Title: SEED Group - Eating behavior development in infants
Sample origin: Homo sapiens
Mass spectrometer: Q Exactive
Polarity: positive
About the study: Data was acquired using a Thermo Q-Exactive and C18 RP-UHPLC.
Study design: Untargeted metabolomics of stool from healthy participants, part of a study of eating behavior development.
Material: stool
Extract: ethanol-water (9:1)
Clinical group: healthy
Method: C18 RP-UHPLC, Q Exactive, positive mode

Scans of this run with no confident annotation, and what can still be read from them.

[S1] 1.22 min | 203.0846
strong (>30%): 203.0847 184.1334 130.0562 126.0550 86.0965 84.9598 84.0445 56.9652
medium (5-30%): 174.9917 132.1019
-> Low-mass fragments fit 126.0550 C6H8NO2+, 86.0965 C5H12N+, 84.0445 C4H6NO+. Possible markers: 86.0965 (leucine or isoleucine immonium), 84.0445 (glutamate or glutamine fragment).

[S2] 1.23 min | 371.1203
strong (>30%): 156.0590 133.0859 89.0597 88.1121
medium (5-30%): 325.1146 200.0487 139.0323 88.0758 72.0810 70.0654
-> Precursor loses CH2O2 to 325.1146. Low-mass fragments fit 89.0597 C4H9O2+, 88.1121 C5H14N+, 88.0758 C4H10NO+, 72.0810 C4H10N+, 70.0654 C4H8N+. Possible markers: 89.0597 (polyethylene glycol unit), 70.0654 (proline immonium). Tentative formulas, best first: C15H23N4O3S2+ 0.27.

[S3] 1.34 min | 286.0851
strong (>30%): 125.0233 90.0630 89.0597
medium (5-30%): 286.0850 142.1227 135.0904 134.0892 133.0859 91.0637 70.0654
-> Low-mass fragments fit 142.1227 C8H16NO+, 125.0233 C6H5O3+, 89.0597 C4H9O2+, 70.0654 C4H8N+. Possible markers: 89.0597 (polyethylene glycol unit), 70.0654 (proline immonium).

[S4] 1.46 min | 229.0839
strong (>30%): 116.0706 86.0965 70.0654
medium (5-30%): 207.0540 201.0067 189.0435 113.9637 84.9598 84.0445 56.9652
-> Low-mass fragments fit 86.0965 C5H12N+, 84.0445 C4H6NO+, 70.0654 C4H8N+. Possible markers: 86.0965 (leucine or isoleucine immonium), 84.0445 (glutamate or glutamine fragment), 70.0654 (proline immonium).

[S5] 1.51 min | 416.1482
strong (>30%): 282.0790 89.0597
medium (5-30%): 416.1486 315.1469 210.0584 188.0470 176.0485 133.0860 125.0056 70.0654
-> Tentative formulas, best first: C17H26N3O7S+ 0.72. If right, neutral C17H25N3O7S, [M+H]+. If C17H26N3O7S+: fragment formulas: 282.0790 C13H16NO4S+, 210.0584 C10H12NO2S+, 125.0056 C6H5OS+, 89.0597 C4H9O2+, 70.0654 C4H8N+.

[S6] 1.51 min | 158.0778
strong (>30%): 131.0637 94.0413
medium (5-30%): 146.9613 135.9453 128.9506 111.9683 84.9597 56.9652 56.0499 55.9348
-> Unassigned.

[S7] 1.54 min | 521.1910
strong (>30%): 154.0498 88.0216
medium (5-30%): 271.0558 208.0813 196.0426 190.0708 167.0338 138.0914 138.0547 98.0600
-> Low-mass fragments fit 154.0498 C7H8NO3+, 138.0914 C8H12NO+, 138.0547 C7H8NO2+, 98.0600 C5H8NO+.

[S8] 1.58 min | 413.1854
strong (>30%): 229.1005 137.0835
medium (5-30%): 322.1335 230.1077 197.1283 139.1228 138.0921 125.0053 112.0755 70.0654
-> Low-mass fragments fit 139.1228 C8H15N2+, 112.0755 C6H10NO+, 70.0654 C4H8N+.

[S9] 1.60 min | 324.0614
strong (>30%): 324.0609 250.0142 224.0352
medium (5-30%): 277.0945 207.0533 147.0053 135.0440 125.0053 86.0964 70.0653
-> Low-mass fragments fit 86.0964 C5H12N+, 70.0653 C4H8N+.

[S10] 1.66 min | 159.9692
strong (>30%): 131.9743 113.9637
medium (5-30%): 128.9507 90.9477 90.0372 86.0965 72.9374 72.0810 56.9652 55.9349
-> Reads as inorganic or metal-containing ion. (p = 0.80)

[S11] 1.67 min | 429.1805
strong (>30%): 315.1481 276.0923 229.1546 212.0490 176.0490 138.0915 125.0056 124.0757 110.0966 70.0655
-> Low-mass fragments fit 138.0915 C8H12NO+, 124.0757 C7H10NO+, 110.0966 C7H12N+, 70.0655 C4H8N+. Possible markers: 70.0655 (proline immonium).

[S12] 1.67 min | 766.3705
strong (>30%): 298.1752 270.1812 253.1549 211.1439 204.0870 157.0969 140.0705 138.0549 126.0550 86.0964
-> Low-mass fragments fit 157.0969 C7H13N2O2+, 140.0705 C7H10NO2+, 138.0549 C7H8NO2+, 126.0550 C6H8NO2+, 86.0964 C5H12N+. Possible markers: 86.0964 (leucine or isoleucine immonium).

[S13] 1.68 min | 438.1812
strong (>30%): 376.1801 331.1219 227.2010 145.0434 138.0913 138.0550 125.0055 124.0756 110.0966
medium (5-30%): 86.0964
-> Low-mass fragments fit 138.0913 C8H12NO+, 138.0550 C7H8NO2+, 124.0756 C7H10NO+, 110.0966 C7H12N+, 86.0964 C5H12N+. Possible markers: 86.0964 (leucine or isoleucine immonium).

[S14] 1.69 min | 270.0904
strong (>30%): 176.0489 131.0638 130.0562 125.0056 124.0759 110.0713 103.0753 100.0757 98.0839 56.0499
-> Tentative formulas, best first: C11H16N3O3S+ 0.71. If right, neutral C11H15N3O3S, [M+H]+. If C11H16N3O3S+: fragment formulas: 176.0489 C5H10N3O2S+, 131.0638 C5H11N2S+, 125.0056 C6H5OS+, 124.0759 C7H10NO+, 110.0713 C5H8N3+, 103.0753 C5H11O2+, 100.0757 C5H10NO+, 56.0499 C3H6N+.

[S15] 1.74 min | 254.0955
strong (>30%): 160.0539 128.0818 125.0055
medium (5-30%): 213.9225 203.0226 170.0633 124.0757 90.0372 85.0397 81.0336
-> C11H16N3O2S+; most likely C11H15N3O2S as [M+H]+. No structure assigned. (p = 0.70).
Peak formulas, by exact mass: 170.0633: C8H12NOS+ loss of C3H4N2O | 160.0539: C5H10N3OS+ loss of C6H6O | 128.0818: C5H10N3O+ | 125.0055: C6H5OS+ | 124.0757: C7H10NO+ | 90.0372: C3H8NS+ | 85.0397: C3H5N2O+ | 81.0336: C5H5O+

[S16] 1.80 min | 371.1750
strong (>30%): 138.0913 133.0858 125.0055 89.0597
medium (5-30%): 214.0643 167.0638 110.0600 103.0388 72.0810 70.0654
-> C16H27N4O4S+; most likely C16H26N4O4S as [M+H]+. No structure assigned. A better scan would help confirm this. (p = 0.80).
Peak formulas, by exact mass: 214.0643: C8H12N3O2S+ | 167.0638: C8H11N2S+ | 138.0913: C8H12NO+ | 125.0055: C6H5OS+ | 110.0600: C6H8NO+ | 103.0388: C4H7O3+ | 72.0810: C4H10N+ | 70.0654: C4H8N+

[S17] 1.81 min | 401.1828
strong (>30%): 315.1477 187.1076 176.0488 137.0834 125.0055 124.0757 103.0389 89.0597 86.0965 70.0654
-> Low-mass fragments fit 124.0757 C7H10NO+, 103.0389 C4H7O3+, 89.0597 C4H9O2+, 86.0965 C5H12N+, 70.0654 C4H8N+. Possible markers: 89.0597 (polyethylene glycol unit), 86.0965 (leucine or isoleucine immonium), 70.0654 (proline immonium). Tentative formulas, best first: C18H30N2O6P+ 0.33.

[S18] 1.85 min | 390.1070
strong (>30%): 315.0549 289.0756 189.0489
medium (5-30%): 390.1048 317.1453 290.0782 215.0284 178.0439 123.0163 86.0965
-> Low-mass fragments fit 86.0965 C5H12N+.

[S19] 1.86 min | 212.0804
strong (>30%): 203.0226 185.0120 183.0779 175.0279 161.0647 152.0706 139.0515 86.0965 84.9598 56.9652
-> Low-mass fragments fit 152.0706 C8H10NO2+.

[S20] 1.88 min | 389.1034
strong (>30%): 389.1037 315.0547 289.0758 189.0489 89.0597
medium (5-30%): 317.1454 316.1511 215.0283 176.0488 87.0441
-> Low-mass fragments fit 89.0597 C4H9O2+, 87.0441 C4H7O2+. Possible markers: 89.0597 (polyethylene glycol unit).

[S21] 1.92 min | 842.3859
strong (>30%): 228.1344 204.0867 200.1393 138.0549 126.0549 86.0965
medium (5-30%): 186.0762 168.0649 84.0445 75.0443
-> Low-mass fragments fit 138.0549 C7H8NO2+, 126.0549 C6H8NO2+, 86.0965 C5H12N+, 84.0445 C4H6NO+, 75.0443 C3H7O2+. Possible markers: 86.0965 (leucine or isoleucine immonium), 84.0445 (glutamate or glutamine fragment).

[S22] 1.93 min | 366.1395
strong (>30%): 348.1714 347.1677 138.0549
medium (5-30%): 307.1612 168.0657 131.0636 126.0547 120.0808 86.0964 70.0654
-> Ion formula probably C14H24NO10+.

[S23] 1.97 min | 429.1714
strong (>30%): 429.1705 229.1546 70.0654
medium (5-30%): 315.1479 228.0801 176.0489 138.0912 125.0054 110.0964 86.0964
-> Low-mass fragments fit 138.0912 C8H12NO+, 110.0964 C7H12N+, 86.0964 C5H12N+, 70.0654 C4H8N+. Possible markers: 86.0964 (leucine or isoleucine immonium), 70.0654 (proline immonium).

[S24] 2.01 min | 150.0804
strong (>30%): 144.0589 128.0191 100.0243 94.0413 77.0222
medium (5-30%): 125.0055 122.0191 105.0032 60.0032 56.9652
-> Unknown.

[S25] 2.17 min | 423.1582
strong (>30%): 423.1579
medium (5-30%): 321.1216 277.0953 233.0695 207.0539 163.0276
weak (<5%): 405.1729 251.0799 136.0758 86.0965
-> Low-mass fragments fit 136.0758 C8H10NO+, 86.0965 C5H12N+. Possible markers: 136.0758 (tyrosine immonium), 86.0965 (leucine or isoleucine immonium).

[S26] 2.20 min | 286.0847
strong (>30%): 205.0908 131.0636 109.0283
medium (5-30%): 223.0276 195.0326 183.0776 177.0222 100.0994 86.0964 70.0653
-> Low-mass fragments fit 109.0283 C6H5O2+, 86.0964 C5H12N+, 70.0653 C4H8N+.

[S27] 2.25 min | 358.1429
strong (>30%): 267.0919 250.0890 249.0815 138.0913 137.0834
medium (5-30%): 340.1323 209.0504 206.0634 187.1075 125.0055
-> Likely iron adduct ion: FeC16H30O5+. (p = 0.60)

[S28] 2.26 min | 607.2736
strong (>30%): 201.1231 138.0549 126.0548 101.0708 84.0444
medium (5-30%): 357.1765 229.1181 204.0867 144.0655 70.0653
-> Low-mass fragments fit 144.0655 C6H10NO3+, 138.0549 C7H8NO2+, 126.0548 C6H8NO2+, 101.0708 C4H9N2O+, 84.0444 C4H6NO+, 70.0653 C4H8N+. Possible markers: 84.0444 (glutamate or glutamine fragment), 70.0653 (proline immonium).

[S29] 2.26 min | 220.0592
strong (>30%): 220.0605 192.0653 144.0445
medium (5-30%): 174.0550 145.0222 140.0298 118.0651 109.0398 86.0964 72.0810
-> Ion formula probably C11H10NO4+. A better scan would help confirm this. (p = 0.84).
Peak formulas, by exact mass: 220.0605: C11H10NO4+ precursor | 192.0653: C10H10NO3+ loss of CO | 174.0550: C10H8NO2+ loss of CH2O2 | 144.0445: C9H6NO+ loss of C2H4O3 | 118.0651: C8H8N+
Candidates for C11H9NO4 [M+H]+, with the chance of each: 4-hydroxy-8-methoxyquinoline-2-carboxylic acid, COc1cccc2c(O)cc(C(=O)O)nc12 (0.20) | 7-methoxy-1-oxo-2H-isoquinoline-3-carboxylic acid, COc1ccc2cc(C(=O)O)[nH]c(=O)c2c1 (0.04) | something else (0.76)

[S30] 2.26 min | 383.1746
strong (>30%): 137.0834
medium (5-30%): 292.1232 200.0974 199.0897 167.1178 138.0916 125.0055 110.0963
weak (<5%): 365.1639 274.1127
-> C17H27N4O4S+; most likely C17H26N4O4S as [M+H]+. No structure assigned. (p = 0.74).
Peak formulas, by exact mass: 365.1639: C17H25N4O3S+ loss of H2O | 292.1232: C15H20N2O2S+• | 199.0897: C9H15N2OS+ | 167.1178: C9H15N2O+ | 138.0916: C8H12NO+ | 137.0834: C8H11NO+• | 125.0055: C6H5OS+ | 110.0963: C7H12N+

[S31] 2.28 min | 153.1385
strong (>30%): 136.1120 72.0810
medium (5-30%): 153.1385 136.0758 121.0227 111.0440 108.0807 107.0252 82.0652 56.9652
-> Composition C9H17N2+; not identified further. A better scan would help confirm this. (p = 0.98).
Peak formulas, by exact mass: 153.1385: C9H17N2+ precursor | 136.1120: C9H14N+ loss of NH3 | 108.0807: C7H10N+ loss of C2H7N | 82.0652: C5H8N+ loss of C4H9N | 72.0810: C4H10N+ loss of C5H7N

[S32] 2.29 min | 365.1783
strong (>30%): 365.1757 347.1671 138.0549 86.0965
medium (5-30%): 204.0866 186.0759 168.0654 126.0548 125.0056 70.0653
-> Precursor loses H2O to 347.1671. Low-mass fragments fit 168.0654 C8H10NO3+, 138.0549 C7H8NO2+, 126.0548 C6H8NO2+, 86.0965 C5H12N+, 70.0653 C4H8N+. Possible markers: 86.0965 (leucine or isoleucine immonium), 70.0653 (proline immonium).

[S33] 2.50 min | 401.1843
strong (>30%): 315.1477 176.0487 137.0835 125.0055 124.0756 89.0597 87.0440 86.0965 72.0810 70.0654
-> Low-mass fragments fit 124.0756 C7H10NO+, 89.0597 C4H9O2+, 87.0440 C4H7O2+, 86.0965 C5H12N+, 72.0810 C4H10N+, 70.0654 C4H8N+. Possible markers: 89.0597 (polyethylene glycol unit), 86.0965 (leucine or isoleucine immonium), 70.0654 (proline immonium). Tentative formulas, best first: C17H29N4O5S+ 0.43.

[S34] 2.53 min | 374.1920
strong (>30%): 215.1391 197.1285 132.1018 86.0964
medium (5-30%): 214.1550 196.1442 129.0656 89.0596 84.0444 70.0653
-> C16H28N3O7+; most likely C16H27N3O7 as [M+H]+. No structure assigned. (p = 0.73).
Peak formulas, by exact mass: 215.1391: C10H19N2O3+ | 214.1550: C10H20N3O2+ | 197.1285: C10H17N2O2+ | 196.1442: C10H18N3O+ | 132.1018: C6H14NO2+ | 129.0656: C5H9N2O2+ | 89.0596: C4H9O2+ | 86.0964: C5H12N+ | 84.0444: C4H6NO+ | 70.0653: C4H8N+
